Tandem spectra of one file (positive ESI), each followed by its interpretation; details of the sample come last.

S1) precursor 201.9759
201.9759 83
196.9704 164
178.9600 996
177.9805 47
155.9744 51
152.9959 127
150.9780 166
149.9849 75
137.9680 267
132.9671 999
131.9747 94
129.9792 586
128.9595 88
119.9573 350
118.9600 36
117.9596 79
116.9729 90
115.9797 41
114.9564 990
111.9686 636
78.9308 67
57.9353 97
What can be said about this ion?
Likely inorganic or metal-containing ion. Estimated probability 0.80. Retention 842 s.

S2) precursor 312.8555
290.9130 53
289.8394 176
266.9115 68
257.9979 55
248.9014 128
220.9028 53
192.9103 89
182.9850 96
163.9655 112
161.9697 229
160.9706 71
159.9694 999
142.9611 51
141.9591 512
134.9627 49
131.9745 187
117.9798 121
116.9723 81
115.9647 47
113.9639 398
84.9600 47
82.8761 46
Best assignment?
Likely inorganic or metal-containing ion. Estimated probability 0.80. Retention 841 s.

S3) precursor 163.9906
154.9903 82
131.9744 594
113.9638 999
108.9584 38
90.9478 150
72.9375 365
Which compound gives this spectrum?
Likely inorganic or metal-containing ion. Estimated probability 0.80. Retention 841 s.

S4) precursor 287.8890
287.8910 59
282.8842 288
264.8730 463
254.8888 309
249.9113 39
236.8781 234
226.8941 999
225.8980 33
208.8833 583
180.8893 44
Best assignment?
Likely inorganic or metal-containing ion. Estimated probability 0.80. Retention 842 s.

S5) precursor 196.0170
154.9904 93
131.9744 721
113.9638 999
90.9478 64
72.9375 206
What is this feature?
Likely inorganic or metal-containing ion. Estimated probability 0.80. Retention 840 s.

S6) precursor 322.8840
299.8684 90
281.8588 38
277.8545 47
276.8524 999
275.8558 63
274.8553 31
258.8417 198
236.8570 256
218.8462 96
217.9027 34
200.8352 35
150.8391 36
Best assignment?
Likely inorganic or metal-containing ion. Estimated probability 0.80. Retention 843 s.

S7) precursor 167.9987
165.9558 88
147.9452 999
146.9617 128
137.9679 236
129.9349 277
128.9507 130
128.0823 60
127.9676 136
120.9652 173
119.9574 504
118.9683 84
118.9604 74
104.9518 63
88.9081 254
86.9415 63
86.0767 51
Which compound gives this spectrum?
Likely inorganic or metal-containing ion. Estimated probability 0.80. Retention 840 s.

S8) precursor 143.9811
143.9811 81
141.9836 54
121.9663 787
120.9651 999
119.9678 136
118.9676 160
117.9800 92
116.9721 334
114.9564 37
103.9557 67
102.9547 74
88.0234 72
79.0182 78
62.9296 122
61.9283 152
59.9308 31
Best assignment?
Likely inorganic or metal-containing ion. Estimated probability 0.80. Retention 842 s.

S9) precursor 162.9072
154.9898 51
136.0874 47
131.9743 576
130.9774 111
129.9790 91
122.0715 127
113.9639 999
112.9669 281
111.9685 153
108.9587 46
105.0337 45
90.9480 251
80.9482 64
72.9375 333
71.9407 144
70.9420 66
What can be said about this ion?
Likely inorganic or metal-containing ion. Estimated probability 0.80. Retention 836 s.

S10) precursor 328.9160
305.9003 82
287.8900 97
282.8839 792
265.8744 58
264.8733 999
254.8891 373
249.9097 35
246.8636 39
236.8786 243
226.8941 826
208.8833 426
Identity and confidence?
Likely inorganic or metal-containing ion. Estimated probability 0.80. Retention 842 s.

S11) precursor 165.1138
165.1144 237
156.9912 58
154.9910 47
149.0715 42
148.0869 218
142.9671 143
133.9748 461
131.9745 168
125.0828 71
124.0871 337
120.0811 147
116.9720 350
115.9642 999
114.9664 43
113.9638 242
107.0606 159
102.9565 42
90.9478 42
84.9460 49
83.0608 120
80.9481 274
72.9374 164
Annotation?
Ion formula probably C8H13N4+. Much of the strong signal is not assigned to this ion. Retention 838 s.

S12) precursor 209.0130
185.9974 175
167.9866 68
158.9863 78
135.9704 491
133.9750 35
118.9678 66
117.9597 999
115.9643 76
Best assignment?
Likely inorganic or metal-containing ion. Estimated probability 0.80. Retention 840 s.

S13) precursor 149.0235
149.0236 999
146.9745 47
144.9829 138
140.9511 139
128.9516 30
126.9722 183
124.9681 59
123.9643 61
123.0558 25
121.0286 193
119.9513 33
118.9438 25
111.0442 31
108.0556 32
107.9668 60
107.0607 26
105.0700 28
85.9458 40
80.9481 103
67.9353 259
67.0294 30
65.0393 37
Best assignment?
Ion formula probably C8H5O3+. A better scan would help confirm this. Retention 837 s.

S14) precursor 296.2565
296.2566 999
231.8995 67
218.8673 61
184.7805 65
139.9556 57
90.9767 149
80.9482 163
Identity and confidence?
Ion formula probably C16H35NNaO2+. This ion alone may not settle the call. Retention 838 s.

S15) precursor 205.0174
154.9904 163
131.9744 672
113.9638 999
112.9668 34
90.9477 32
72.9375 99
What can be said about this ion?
Likely inorganic or metal-containing ion. Estimated probability 0.80. Retention 836 s.

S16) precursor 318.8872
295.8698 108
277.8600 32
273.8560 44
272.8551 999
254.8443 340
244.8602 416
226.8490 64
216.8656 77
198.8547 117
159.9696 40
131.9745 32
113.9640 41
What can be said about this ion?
Likely inorganic or metal-containing ion. Estimated probability 0.80. Retention 841 s.

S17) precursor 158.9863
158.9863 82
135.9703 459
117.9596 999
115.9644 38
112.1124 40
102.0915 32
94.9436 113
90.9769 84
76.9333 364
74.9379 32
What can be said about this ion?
Likely inorganic or metal-containing ion. Estimated probability 0.80. Retention 839 s.

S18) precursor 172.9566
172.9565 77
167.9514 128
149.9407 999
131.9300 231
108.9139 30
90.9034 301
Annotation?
Likely inorganic or metal-containing ion. Estimated probability 0.80. Retention 839 s.

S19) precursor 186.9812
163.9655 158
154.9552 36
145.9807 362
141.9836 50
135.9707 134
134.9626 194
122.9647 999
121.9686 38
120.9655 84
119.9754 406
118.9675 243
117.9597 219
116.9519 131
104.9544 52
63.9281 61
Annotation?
Likely inorganic or metal-containing ion. Estimated probability 0.80. Retention 843 s.

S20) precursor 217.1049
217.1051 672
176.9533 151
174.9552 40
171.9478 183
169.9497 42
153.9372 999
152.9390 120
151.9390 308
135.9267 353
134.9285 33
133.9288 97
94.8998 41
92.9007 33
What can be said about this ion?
Likely inorganic or metal-containing ion. Estimated probability 0.80. Retention 842 s.

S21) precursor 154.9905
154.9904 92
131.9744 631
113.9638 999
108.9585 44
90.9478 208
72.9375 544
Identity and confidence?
Likely inorganic or metal-containing ion. Estimated probability 0.80. Retention 835 s.

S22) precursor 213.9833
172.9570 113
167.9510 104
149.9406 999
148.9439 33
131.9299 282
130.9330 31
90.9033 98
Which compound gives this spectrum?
Likely inorganic or metal-containing ion. Estimated probability 0.80. Retention 837 s.

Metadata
Instrument: Q Exactive
This injection: run type: blank
Data set: Cheese culture extracts 20190516
